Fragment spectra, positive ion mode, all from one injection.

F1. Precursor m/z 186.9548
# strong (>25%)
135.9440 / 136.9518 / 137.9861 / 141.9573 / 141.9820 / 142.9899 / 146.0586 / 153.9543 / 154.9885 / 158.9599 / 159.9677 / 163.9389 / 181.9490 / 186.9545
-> Likely inorganic or metal-containing ion. Eluted at 378 s.

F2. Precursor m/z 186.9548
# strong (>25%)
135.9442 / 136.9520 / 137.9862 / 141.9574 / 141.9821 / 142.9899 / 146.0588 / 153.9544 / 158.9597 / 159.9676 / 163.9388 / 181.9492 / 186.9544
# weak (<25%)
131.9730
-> Likely inorganic or metal-containing ion. Eluted at 366 s.

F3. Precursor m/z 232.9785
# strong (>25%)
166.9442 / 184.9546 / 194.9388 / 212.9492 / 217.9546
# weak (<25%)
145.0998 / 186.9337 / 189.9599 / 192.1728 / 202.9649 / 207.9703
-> Likely inorganic or metal-containing ion. Eluted at 357 s.

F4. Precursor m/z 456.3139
# strong (>25%)
131.0691 [C6H11O3+]
# weak (<25%)
173.1155 / 175.1310 [C9H19O3+] / 189.1102 [C9H17O4+] / 247.1515 [C12H23O5+] / 251.1833 [C12H27O5+] / 439.2864 [C21H43O9+ (NH3 lost)]
-> Ion C21H46NO9+, likely [M+NH4]+ of C21H42O9; structure open. Eluted at 382 s.
Chance of each structure for C21H42O9 [M+NH4]+: CC(O)COC(C)COC(C)COC(C)COC(C)COC(C)COC(C)C(=O)O (in silico), p=19% | CC(O)COC(C)COC(C)COC(C)COC(C)COC(C)COCCC(=O)O, p=4% | none of these, p=77%

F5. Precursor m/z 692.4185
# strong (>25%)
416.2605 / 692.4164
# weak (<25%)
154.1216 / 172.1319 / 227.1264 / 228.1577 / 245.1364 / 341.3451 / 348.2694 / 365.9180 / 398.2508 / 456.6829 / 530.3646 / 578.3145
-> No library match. Formula: undetermined. Losses from the precursor: C6H10O5 to 530.3646. By mass alone: 172.1319 C9H18NO2+, 154.1216 C9H16NO+. Eluted at 369 s.

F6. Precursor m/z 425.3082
# strong (>25%)
175.1313 [C9H19O3+] / 233.1723 [C12H25O4+]
# weak (<25%)
158.1162 / 192.1656 / 251.1833 [C12H27O5+] / 283.9182 / 291.2142 [C15H31O5+] / 309.2242 [C15H33O6+] / 365.1907 / 389.1910 / 405.1069 / 419.1922 / 425.3070 [C21H45O8+ (precursor)]
-> Ion C21H45O8+, likely [M+H]+ of C21H44O8; structure open. Class: Organooxygen compounds. Eluted at 362 s.
Chance of each structure for C21H44O8 [M+H]+: PPG (7), CC(O)COC(C)COC(C)COC(C)COC(C)COC(C)COC(C)CO, p=30% | OCCCOCCCOCCCOCCCOCCCOCCCOCCCO, p=4% | none of these, p=66%

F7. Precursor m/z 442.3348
# strong (>25%)
175.1312 [C9H19O3+] / 233.1725 [C12H25O4+] / 425.3071 [C21H45O8+ (NH3 lost)]
# weak (<25%)
193.1410 [C9H21O4+] / 208.9568 / 215.2639 / 231.9288 / 251.1830 [C12H27O5+] / 274.9683 / 281.0671 / 291.2142 / 303.3381 / 351.1934 / 367.2656 [C18H39O7+ (C3H9NO lost)]
-> Ion C21H48NO8+, likely [M+NH4]+ of C21H44O8; structure open. Eluted at 374 s.

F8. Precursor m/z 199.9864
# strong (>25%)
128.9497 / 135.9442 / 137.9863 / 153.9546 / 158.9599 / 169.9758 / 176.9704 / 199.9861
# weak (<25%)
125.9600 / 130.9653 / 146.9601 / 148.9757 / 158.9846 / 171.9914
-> Likely inorganic or metal-containing ion. Eluted at 364 s.

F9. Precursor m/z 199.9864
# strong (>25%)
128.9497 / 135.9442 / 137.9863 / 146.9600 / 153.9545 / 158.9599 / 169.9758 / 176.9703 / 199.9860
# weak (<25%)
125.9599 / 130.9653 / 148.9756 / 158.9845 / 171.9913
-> Likely inorganic or metal-containing ion. Eluted at 358 s.

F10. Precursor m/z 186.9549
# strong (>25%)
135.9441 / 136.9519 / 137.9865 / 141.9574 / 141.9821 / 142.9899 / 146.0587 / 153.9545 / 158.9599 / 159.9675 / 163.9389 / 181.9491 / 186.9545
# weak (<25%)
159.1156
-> Likely inorganic or metal-containing ion. Eluted at 354 s.

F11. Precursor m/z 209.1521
# strong (>25%)
120.9799 / 121.1001 [C9H13+ (C4H8O2 lost)] / 125.9851 / 133.1000 [C10H13+ (C3H8O2 lost)] / 135.0791 [C9H11O+ (C4H10O lost)] / 143.9955 / 144.9989 / 149.0947 [C10H13O+ (C3H8O lost)] / 149.1310 [C11H17+ (C2H4O2 lost)] / 151.1102 [C10H15O+ (C3H6O lost)] / 167.0111 / 173.1308 [C13H17+ (2 H2O lost)] / 191.1412 [C13H19O+ (H2O lost)] / 209.1516 [C13H21O2+ (precursor)]
-> Ion formula C13H21O2+; adduct and structure open. Eluted at 358 s.
Chance of each structure for C13H20O2 [M+H]+: CC(=O)C=CC12OC1(C)CCCC2(C)C, p=31% | CC1CC=C2C(C)(C)CC(=O)CC2(C)O1, p=10% | hydroxy-beta-ionone, CC(=O)C=CC1=C(C)CC(O)CC1(C)C, p=7% | CC1=CC(=O)CC(C)(C)C1=CCC(C)O, p=4% | none of these, p=48%

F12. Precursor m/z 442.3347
# strong (>25%)
175.1313 [C9H19O3+] / 233.1727 [C12H25O4+] / 425.3073 [C21H45O8+ (NH3 lost)]
# weak (<25%)
158.1161 [C8H16NO2+] / 193.1420 [C9H21O4+] / 251.1835 [C12H27O5+] / 291.2134 / 309.2242 [C15H33O6+] / 367.2639
-> Ion C21H48NO8+, likely [M+NH4]+ of C21H44O8; structure open. Eluted at 359 s.

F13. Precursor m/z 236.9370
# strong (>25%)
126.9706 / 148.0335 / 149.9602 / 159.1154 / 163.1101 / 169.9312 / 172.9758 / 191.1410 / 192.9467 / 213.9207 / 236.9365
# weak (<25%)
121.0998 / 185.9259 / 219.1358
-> Likely inorganic or metal-containing ion. This scan alone may not settle the call. Eluted at 356 s.

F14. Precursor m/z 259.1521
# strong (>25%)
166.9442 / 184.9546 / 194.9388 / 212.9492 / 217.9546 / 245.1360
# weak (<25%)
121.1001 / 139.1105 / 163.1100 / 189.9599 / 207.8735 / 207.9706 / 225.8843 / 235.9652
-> Ion formula C13H23O5+; adduct and structure open. This scan alone may not settle the call. Much of the strong signal is not assigned to this ion. Eluted at 380 s.

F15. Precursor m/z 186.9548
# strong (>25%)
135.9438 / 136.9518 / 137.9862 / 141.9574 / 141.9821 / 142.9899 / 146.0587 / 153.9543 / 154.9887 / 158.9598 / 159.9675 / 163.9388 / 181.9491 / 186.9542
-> Likely inorganic or metal-containing ion. Eluted at 360 s.

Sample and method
MS platform: Orbitrap Fusion
Study design: Interlaboratory comparison of LC-MS profiling of marine dissolved organic matter and algal extracts. Samples include algal extract alone, a marine DOM matrix, and mixtures of algal extract with the matrix at different proportions.
Preparation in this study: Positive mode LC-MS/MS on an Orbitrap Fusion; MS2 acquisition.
Method: positive mode, MS2, Orbitrap Fusion
Project: DOM Interlab-LCMS 2021 - lab20
